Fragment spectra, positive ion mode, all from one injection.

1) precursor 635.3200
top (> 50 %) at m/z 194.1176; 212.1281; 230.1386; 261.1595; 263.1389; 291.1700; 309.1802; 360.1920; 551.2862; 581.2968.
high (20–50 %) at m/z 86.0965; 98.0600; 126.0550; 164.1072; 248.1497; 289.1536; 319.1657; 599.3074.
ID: Small ions: 86.0965 C5H12N+. Commonly read as 86.0965 (leucine or isoleucine immonium), though other structures fit. Observed at 2.6 min.

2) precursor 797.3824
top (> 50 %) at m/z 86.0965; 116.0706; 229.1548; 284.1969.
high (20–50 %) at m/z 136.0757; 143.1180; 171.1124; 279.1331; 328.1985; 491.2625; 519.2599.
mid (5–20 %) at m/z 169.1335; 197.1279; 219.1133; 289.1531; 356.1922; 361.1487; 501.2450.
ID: Small ions: 116.0706 C5H10NO2+, 86.0965 C5H12N+. Commonly read as 86.0965 (leucine or isoleucine immonium), though other structures fit. Observed at 2.5 min.

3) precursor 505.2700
top (> 50 %) at m/z 263.1386 [C14H19N2O3+].
mid (5–20 %) at m/z 86.0965 [C5H12N+]; 116.0704 [C5H10NO2+]; 128.1069 [C7H14NO+]; 136.0757 [C8H10NO+]; 197.1282 [C10H17N2O2+]; 215.1391 [C10H19N2O3+]; 233.1284 [C13H17N2O2+]; 264.1420.
low (≤ 5 %) at m/z 84.0444; 120.0807; 162.0912; 183.1490 [C10H19N2O+]; 211.1439; 295.1645; 392.2171 [C20H30N3O5+ loss of C5H7NO2].
ID: Likely formula C25H36N4O7 ([M+H]+, ion C25H37N4O7+). Confidence 0.73. Observed at 2.8 min.

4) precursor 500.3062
top (> 50 %) at m/z 86.0964 [C5H12N+].
high (20–50 %) at m/z 110.0711 [C5H8N3+]; 156.0771 [C6H10N3O2+]; 183.1492 [C10H19N2O+]; 211.1438 [C11H19N2O2+].
mid (5–20 %) at m/z 155.0818 [C7H11N2O2+]; 157.1337 [C8H17N2O+]; 169.0976 [C8H13N2O2+]; 171.1132 [C8H15N2O2+]; 185.1285 [C9H17N2O2+]; 197.1291 [C10H17N2O2+]; 203.1026 [C8H15N2O4+]; 213.1243 [C10H17N2O3+]; 229.1546 [C11H21N2O3+]; 312.1926 [C15H26N3O4+ loss of C8H16N2O3]; 316.1855 [C14H26N3O5+ loss of C9H16N2O2]; 500.3096 [precursor].
low (≤ 5 %) at m/z 98.0601 [C5H8NO+].
ID: Likely formula C23H41N5O7 ([M+H]+, ion C23H42N5O7+). A better scan would help confirm this. Confidence 0.88. Observed at 2.2 min.

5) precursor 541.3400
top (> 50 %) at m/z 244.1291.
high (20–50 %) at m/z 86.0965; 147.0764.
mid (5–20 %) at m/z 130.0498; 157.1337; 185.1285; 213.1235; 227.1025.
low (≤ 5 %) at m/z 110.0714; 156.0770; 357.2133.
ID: Small ions: 130.0498 C5H8NO3+, 86.0965 C5H12N+. Commonly read as 86.0965 (leucine or isoleucine immonium), though other structures fit. Observed at 2.1 min.

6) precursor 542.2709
top (> 50 %) at m/z 86.0965 [C5H12N+]; 120.0807 [C8H10N+]; 187.1438 [C9H19N2O2+]; 229.1541 [C11H21N2O3+].
high (20–50 %) at m/z 116.0702 [C5H10NO2+]; 128.1069 [C7H14NO+]; 162.0913 [C10H12NO+]; 211.1444 [C11H19N2O2+]; 215.1391 [C10H19N2O3+]; 233.1654 [C14H21N2O+]; 249.1244 [C13H17N2O3+]; 275.1748 [C16H23N2O2+]; 303.1702 [C17H23N2O3+].
mid (5–20 %) at m/z 110.0712 [C5H8N3+]; 183.1493 [C10H19N2O+]; 221.1287 [C12H17N2O2+]; 257.1503 [C12H21N2O4+]; 279.1693 [C15H23N2O3+].
ID: Ion formula probably C25H40N3O10+. This spectrum alone may not be enough to confirm it. Confidence 0.73. Observed at 2.7 min.
Structure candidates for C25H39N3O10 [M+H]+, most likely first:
  CC(C)CC(NC(=O)C(NCC(=O)C(O)C(O)C(O)CO)C(C)O)C(=O)NC(Cc1ccccc1)C(=O)O (in silico) 0.10
  none of these 0.90

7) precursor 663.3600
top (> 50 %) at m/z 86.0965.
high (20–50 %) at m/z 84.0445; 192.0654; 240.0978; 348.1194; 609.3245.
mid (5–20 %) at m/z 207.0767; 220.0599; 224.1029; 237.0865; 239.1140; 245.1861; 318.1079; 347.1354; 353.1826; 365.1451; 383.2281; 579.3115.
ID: Small ions: 86.0965 C5H12N+, 84.0445 C4H6NO+. Commonly read as 86.0965 (leucine or isoleucine immonium), 84.0445 (glutamate or glutamine fragment), though other structures fit. Observed at 2.2 min.

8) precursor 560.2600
top (> 50 %) at m/z 560.2578 [precursor].
high (20–50 %) at m/z 339.1317 [C17H20N2NaO4+]; 398.2050 [C20H29N3NaO4+ loss of C6H10O5]; 440.2157; 524.2363.
mid (5–20 %) at m/z 162.0550 [C9H8NO2+]; 188.0682 [C9H11NNaO2+]; 251.1364 [C11H20N2NaO3+]; 285.1206 [C14H18N2NaO3+]; 293.1466 [C13H22N2NaO4+]; 395.1794.
low (≤ 5 %) at m/z 86.0965 [C5H12N+]; 138.0527 [C5H9NNaO2+]; 196.0944 [C8H15NNaO3+]; 377.1687; 381.1790 [C20H26N2NaO4+ loss of C6H13NO5]; 410.2044 [C21H29N3NaO4+ loss of C5H10O5]; 413.1903.
ID: Likely formula C26H39N3O9 ([M+Na]+, ion C26H39N3NaO9+). This ion alone may not settle the call. Confidence 0.75. Observed at 2.5 min.

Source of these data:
Species: Zea mays, Bacillus subtilis
MS platform: Q-Exactive
Study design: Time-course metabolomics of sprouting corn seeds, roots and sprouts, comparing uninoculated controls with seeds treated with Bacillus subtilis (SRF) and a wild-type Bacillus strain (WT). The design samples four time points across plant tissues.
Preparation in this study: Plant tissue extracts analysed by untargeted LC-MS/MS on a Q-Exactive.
Time: time point T1
Material: seed
Data set: Corn Time Laps II
MassIVE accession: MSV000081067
